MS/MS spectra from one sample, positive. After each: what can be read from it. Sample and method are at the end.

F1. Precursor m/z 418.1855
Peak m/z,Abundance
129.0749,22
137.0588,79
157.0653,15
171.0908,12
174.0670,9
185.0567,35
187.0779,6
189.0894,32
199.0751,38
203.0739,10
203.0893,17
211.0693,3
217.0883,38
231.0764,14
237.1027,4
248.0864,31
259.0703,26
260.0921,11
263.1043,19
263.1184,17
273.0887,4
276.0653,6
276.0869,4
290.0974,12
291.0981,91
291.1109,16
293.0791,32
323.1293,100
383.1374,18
Ion C22H28NO7+, likely [M+H]+ of C22H27NO7; structure open. (p = 0.74). RT = 3.8 min.
Peak formulas, by exact mass: 323.1293: C20H19O4+ (loss of C2H9NO3) | 260.0921: C14H14NO4+ | 199.0751: C13H11O2+ | 157.0653: C11H9O+ | 137.0588: C8H9O2+

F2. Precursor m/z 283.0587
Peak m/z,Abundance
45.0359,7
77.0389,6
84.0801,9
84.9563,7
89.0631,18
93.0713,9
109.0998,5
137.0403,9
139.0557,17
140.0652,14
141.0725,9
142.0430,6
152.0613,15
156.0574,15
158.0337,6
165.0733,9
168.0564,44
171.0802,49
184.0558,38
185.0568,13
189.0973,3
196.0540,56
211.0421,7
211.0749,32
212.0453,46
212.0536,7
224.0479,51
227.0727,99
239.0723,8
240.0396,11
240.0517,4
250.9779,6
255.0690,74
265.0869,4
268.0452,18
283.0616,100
[M+H]+ of C16H10O5; a weak lead is 9-O-Methylcoumestrol, COc1ccc2c(c1)oc1c3ccc(O)cc3oc(=O)c21 or something close to it. (p = 0.51). RT = 3.9 min.
Possible structures for C16H10O5 [M+H]+ (probability): 9-O-Methylcoumestrol, COc1ccc2c(c1)oc1c3ccc(O)cc3oc(=O)c21: 0.27 | 3-O-Methylcoumestrol, COc1ccc2c(c1)oc(=O)c1c3ccc(O)cc3oc21: 0.13 | 8-hydroxy-3-methoxy-[1]benzofuro[3,2-c]chromen-6-one, COc1ccc2c(c1)oc(=O)c1c3cc(O)ccc3oc21: 0.09 | something else: 0.51
Peak formulas, by exact mass: 283.0616: precursor | 239.0723: C15H11O3+ (loss of CO2) | 227.0727: C14H11O3+ (loss of C2O2) | 211.0749: C14H11O2+ (loss of C2O3) | 139.0557: C11H7+ | 77.0389: C6H5+

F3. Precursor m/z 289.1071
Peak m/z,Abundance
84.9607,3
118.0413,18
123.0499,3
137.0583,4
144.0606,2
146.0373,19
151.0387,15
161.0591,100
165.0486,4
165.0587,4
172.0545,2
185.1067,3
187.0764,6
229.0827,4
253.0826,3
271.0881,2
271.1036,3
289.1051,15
Best ion formula, uncertain: C16H17O5+. (p = 0.61). RT = 3.9 min.
Peak formulas, by exact mass: 289.1051: precursor | 187.0764: C12H11O2+ | 161.0591: C10H9O2+ | 151.0387: C8H7O3+

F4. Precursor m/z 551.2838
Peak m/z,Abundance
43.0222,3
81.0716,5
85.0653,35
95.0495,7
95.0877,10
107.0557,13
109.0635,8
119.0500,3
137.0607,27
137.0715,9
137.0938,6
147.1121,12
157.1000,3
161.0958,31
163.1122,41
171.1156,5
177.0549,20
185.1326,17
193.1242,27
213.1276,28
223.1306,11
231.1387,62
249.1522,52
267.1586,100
Best ion formula, uncertain: C29H43O10+. (p = 0.81). RT = 4.0 min.
Possible structures for C29H42O10 [M+H]+ (probability): CC1CC(=O)OCC23CC(O)C(C)CC2OC2CC(OC(=O)C=CC=CC(C(C)O)OC(O)C1)C3(C)C21CO1: 0.16 | CC(O)C1C=CC=CC(=O)OC2CC3OC4CC(C)C(O)CC4(COC(=O)C(O)C(C)CCO1)C2(C)C31CO1: 0.13 | something else: 0.71
Peak formulas, by exact mass: 267.1586: C15H23O4+ | 231.1387: C15H19O2+ | 213.1276: C15H17O+ | 193.1242: C12H17O2+ | 185.1326: C14H17+ | 177.0549: C10H9O3+ | 171.1156: C13H15+ | 163.1122: C11H15O+ | 161.0958: C11H13O+ | 137.0607: C8H9O2+ | 109.0635: C7H9O+ | 95.0495: C6H7O+ | 85.0653: C5H9O+ | 81.0716: C6H9+

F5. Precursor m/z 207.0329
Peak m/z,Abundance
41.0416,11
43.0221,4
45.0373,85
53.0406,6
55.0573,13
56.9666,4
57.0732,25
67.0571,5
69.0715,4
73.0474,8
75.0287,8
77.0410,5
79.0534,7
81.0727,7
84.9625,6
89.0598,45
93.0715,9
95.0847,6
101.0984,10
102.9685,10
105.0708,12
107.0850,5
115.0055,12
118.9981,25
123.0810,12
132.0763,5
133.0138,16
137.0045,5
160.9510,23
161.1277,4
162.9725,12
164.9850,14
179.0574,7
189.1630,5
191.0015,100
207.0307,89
Neutral losses: C3H6 to 164.9850. Fragments with one fitting formula: 89.0598 C4H9O2+. Commonly read as 89.0598 (polyethylene glycol unit), though other structures fit. RT = 4.1 min

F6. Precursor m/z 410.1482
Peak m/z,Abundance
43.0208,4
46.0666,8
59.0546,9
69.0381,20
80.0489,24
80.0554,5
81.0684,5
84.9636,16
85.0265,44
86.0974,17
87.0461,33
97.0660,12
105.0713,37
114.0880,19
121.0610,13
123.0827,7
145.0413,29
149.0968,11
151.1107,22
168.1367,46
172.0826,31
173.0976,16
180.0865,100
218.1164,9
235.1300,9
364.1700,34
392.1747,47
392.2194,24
Fragments with one fitting formula: 86.0974 C5H12N+, 46.0666 C2H8N+. Commonly read as 86.0974 (leucine or isoleucine immonium), though other structures fit. RT = 4.2 min

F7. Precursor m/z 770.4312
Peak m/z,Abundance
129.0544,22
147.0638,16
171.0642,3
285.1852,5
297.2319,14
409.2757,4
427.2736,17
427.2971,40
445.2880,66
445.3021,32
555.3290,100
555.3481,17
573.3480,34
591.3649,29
Best ion formula, uncertain: C39H64NO14+. (p = 0.60). RT = 4.2 min.
Peak formulas, by exact mass: 555.3481: C30H51O9+ | 409.2757: C27H37O3+ | 285.1852: C19H25O2+ | 129.0544: C6H9O3+

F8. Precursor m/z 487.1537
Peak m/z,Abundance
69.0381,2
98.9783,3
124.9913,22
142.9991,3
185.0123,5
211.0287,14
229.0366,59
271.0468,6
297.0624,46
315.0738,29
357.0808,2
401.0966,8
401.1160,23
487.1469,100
Ranked ion formulas (unconfirmed): C24H27N2O7S+, score 0.11. RT = 4.2 min

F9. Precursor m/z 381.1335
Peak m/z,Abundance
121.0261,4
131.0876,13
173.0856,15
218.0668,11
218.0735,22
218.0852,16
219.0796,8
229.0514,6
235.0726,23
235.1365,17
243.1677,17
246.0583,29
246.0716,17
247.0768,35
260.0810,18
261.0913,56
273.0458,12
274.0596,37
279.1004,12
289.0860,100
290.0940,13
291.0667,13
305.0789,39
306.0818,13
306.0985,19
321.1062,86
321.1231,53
Composition C22H21O6+; not identified further. Another ion of the same compound would help confirm this. Much of the strong signal is not assigned to this ion. RT = 4.3 min

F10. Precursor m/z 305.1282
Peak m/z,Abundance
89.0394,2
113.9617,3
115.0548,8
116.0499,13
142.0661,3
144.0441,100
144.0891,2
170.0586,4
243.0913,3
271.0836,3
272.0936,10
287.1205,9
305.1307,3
Ion C19H17N2O2+, likely [M+H]+ of C19H16N2O2; structure open. (p = 0.84). RT = 4.5 min.
Peak formulas, by exact mass: 305.1307: precursor | 287.1205: C19H15N2O+ (loss of H2O) | 144.0441: C9H6NO+ | 116.0499: C8H6N+ | 115.0548: C9H7+

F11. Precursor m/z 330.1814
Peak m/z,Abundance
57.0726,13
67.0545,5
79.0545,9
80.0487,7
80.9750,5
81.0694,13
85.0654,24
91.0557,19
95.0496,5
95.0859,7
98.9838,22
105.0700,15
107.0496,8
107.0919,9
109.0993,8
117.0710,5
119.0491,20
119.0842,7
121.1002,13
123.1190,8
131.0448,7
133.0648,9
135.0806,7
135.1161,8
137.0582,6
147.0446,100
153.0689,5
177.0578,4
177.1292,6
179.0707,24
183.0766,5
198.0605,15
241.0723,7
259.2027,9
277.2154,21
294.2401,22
Fragments with one fitting formula: 117.0710 C9H9+, 95.0859 C7H11+, 79.0545 C6H7+. RT = 4.6 min

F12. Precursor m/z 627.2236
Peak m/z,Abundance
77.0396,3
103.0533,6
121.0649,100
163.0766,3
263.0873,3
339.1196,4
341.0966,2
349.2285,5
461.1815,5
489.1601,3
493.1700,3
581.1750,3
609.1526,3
Ranked ion formulas (unconfirmed): C24H39N2O17+, score 0.18. RT = 4.7 min

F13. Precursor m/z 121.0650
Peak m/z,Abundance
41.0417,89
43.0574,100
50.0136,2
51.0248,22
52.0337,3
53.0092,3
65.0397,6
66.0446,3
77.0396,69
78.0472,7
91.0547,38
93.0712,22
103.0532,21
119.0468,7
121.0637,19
Composition C8H9O+; not identified further. Much of the strong signal is not assigned to this ion. RT = 4.7 min

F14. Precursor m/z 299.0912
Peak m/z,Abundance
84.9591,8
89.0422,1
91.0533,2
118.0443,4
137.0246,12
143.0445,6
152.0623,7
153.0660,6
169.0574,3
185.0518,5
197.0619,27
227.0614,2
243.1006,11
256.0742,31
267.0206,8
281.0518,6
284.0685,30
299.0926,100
Ion C17H15O5+, likely [M+H]+ of C17H14O5; structure open. (p = 0.88). RT = 4.7 min.
Peak formulas, by exact mass: 299.0926: precursor | 243.1006: C15H15O3+ (loss of C2O2) | 197.0619: C13H9O2+ | 137.0246: C7H5O3+ | 91.0533: C7H7+

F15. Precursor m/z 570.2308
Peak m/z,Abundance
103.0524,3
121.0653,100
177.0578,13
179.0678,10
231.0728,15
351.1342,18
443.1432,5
Ranked ion formulas (unconfirmed): C28H37NNaO10+, score 0.26. RT = 4.8 min

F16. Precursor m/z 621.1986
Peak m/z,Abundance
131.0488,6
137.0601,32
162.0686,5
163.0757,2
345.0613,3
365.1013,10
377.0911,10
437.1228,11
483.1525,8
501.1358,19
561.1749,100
Neutral losses: C2H4O2 to 561.1749. Ranked ion formulas (unconfirmed): C33H33O12+, score 0.19. RT = 4.9 min

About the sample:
Source given for the study: unidentified soil organisms
Mass spectrometer: TripleTOF 5600
Method: positive mode, TripleTOF 5600
Material: soil
Project: Nitrogen deposition soil samples
MassIVE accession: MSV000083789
